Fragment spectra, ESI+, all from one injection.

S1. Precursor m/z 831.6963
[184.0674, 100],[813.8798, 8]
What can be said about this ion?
Ion formula probably C47H96N2O7P+. A better scan would help confirm this. Observed at 22.6 min.

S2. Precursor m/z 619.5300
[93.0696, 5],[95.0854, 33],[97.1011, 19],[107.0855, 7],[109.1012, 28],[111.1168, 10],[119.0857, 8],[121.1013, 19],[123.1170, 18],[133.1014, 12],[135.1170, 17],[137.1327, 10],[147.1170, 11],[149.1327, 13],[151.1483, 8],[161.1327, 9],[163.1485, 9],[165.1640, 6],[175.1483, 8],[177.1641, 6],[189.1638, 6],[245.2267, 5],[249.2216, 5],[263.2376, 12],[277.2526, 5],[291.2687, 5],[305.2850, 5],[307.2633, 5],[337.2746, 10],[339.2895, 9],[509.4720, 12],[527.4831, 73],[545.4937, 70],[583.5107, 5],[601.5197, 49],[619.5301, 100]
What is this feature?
Ion C39H71O5+, likely [M+H]+ of C39H70O5; structure open. Estimated probability 0.85. Observed at 22.6 min.
Annotated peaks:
93.0696: C7H9+
95.0854: C7H11+
97.1011: C7H13+
107.0855: C8H11+
109.1012: C8H13+
111.1168: C8H15+
119.0857: C9H11+
121.1013: C9H13+
123.1170: C9H15+
133.1014: C10H13+
135.1170: C10H15+
137.1327: C10H17+
147.1170: C11H15+
149.1327: C11H17+
151.1483: C11H19+
161.1327: C12H17+
163.1485: C12H19+
165.1640: C12H21+
175.1483: C13H19+
177.1641: C13H21+
189.1638: C14H21+
245.2267: C18H29+
249.2216: C17H29O+
263.2376: C18H31O+
277.2526: C19H33O+
291.2687: C20H35O+
305.2850: C21H37O+
307.2633: C20H35O2+
337.2746: C21H37O3+
339.2895: C21H39O3+
509.4720: C36H61O+ (C3H10O4 lost)
527.4831: C36H63O2+ (C3H8O3 lost)
545.4937: C36H65O3+ (C3H6O2 lost)
583.5107: C39H67O3+ (2 H2O lost)
601.5197: C39H69O4+ (H2O lost)
619.5301: C39H71O5+ precursor

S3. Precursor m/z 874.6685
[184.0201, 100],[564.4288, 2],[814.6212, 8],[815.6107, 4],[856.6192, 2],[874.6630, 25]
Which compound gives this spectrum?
Ion formula probably C52H93NO7P+. A better scan would help confirm this. Much of the strong signal is not assigned to this ion. Observed at 22.7 min.

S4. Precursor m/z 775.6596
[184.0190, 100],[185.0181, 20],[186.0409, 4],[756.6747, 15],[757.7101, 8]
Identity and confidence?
Ion formula probably C44H90N2O6P+. What was isolated is the M+2 isotope of that ion. Observed at 22.7 min.

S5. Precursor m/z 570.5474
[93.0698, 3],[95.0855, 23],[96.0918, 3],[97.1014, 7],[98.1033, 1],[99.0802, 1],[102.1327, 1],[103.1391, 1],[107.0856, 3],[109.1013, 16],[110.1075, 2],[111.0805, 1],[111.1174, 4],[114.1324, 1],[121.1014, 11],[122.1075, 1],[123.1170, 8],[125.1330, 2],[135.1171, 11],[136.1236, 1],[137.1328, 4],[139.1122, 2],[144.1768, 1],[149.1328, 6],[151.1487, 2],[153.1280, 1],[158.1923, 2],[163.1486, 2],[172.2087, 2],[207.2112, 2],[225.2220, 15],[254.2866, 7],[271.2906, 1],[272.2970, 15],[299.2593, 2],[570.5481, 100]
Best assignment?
Ion formula probably C35H72NO4+. A better scan would help confirm this. Estimated probability 0.71. Observed at 22.7 min.
Annotated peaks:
93.0698: C7H9+
95.0855: C7H11+
97.1014: C7H13+
107.0856: C8H11+
109.1013: C8H13+
111.0805: C7H11O+
111.1174: C8H15+
121.1014: C9H13+
123.1170: C9H15+
125.1330: C9H17+
135.1171: C10H15+
137.1328: C10H17+
139.1122: C9H15O+
149.1328: C11H17+
151.1487: C11H19+
153.1280: C10H17O+
163.1486: C12H19+
207.2112: C15H27+
225.2220: C15H29O+
299.2593: C18H35O3+
570.5481: C35H72NO4+ precursor

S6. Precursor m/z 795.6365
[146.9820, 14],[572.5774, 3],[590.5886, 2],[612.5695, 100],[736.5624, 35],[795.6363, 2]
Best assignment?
Ion C44H89N2NaO6P+, likely [M+Na]+ of C44H89N2O6P; structure open. Class: Sphingolipids. Estimated probability 0.77. Observed at 22.8 min.
Annotated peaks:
146.9820: C2H5NaO4P+
736.5624: C41H80NNaO6P+ (C3H9N lost)
795.6363: C44H89N2NaO6P+ precursor

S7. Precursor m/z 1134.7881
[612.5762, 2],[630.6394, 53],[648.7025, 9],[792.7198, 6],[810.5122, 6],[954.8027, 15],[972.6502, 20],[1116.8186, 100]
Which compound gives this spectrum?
Ion formula probably C60H112NO18+. A better scan would help confirm this. Much of the strong signal is not assigned to this ion. Observed at 22.8 min.

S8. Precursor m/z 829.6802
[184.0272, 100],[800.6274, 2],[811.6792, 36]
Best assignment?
Ion formula probably C47H94N2O7P+. A better scan would help confirm this. Observed at 22.8 min.

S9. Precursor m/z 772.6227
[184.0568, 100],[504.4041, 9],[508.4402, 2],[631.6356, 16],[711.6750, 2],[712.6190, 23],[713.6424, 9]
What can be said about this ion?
Ion formula probably C44H87NO7P+. A better scan would help confirm this. Observed at 22.8 min.

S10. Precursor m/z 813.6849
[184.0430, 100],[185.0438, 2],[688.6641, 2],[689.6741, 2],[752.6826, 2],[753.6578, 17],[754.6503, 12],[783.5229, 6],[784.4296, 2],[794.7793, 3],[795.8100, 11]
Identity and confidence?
A weak lead: SM 42:2;O2, C47H93N2O6P, [M+H]+. Estimated probability 0.66. Observed at 22.9 min.
Annotated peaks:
754.6503: C45H89NO5P+ (C2H5NO lost)

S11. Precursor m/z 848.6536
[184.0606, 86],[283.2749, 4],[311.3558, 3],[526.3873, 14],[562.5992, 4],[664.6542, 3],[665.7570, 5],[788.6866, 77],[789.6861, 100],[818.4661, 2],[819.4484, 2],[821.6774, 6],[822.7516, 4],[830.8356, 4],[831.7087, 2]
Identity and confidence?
Ion formula probably C50H91NO7P+. A better scan would help confirm this. Observed at 22.9 min.

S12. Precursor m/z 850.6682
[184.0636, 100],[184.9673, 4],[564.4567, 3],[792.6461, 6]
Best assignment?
Ion formula probably C50H93NO7P+. A better scan would help confirm this. Observed at 22.9 min.

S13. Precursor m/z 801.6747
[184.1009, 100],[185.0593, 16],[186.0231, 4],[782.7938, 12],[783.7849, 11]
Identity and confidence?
A weak lead: SM 41:2;O2, C46H91N2O6P, [M+H]+. What was isolated is the M+2 isotope of that ion. Estimated probability 0.56. Observed at 23.0 min.

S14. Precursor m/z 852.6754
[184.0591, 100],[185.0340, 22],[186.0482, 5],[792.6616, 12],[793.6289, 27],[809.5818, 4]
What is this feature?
Ion formula probably C50H93NO7P+. What was isolated is the M+2 isotope of that ion. Observed at 23.0 min.

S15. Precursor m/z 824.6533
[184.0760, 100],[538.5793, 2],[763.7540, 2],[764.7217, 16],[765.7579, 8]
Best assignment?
Ion C48H91NO7P+, likely [M+H]+ of C48H90NO7P; structure open. Class: Glycerophospholipids. Estimated probability 0.85. Observed at 23.0 min.
Annotated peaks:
184.0760: C12H10NO+

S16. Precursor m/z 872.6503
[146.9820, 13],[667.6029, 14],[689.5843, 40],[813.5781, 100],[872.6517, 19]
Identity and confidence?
Ion C50H92NNaO7P+, likely [M+Na]+ of C50H92NO7P; structure open. Class: Glycerophospholipids. Estimated probability 0.97. Observed at 23.0 min.
Annotated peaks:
146.9820: C2H5NaO4P+
813.5781: C47H83NaO7P+ (C3H9N lost)
872.6517: C50H92NNaO7P+ precursor

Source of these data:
Organism: Homo sapiens
Mass spectrometer: LTQ Velos ETD
Method: LC-MS/MS lipidomics positive mode
Material: blood plasma
Clinical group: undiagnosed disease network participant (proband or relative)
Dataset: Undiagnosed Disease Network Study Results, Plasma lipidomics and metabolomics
